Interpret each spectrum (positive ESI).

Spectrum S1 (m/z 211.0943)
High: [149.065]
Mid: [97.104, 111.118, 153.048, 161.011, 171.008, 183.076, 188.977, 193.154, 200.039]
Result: Best ion formula, uncertain: C11H15O4+. A better scan would help confirm this. Much of the strong signal is not assigned to this ion. tR 1.6 min.

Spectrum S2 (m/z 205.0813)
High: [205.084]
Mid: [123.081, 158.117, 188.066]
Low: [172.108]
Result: Best ion formula, uncertain: C10H14NaO3+. A better scan would help confirm this. tR 1.9 min.

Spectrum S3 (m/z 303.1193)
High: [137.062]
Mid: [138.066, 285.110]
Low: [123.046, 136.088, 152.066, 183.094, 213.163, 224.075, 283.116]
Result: Best ion formula, uncertain: C15H20NaO5+. Much of the strong signal is not assigned to this ion. tR 2.1 min.

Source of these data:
Acquired on: maXis
Study design: Skin swabs from the faces of 6 volunteers were profiled by MS/MS before and during daily use of a facial cleanser. Samples came from several face locations at a washout baseline and at several times after first use and after 2 weeks of use. The design tests how the cleanser changes the skin chemistry over time.
Run type: blank
Title: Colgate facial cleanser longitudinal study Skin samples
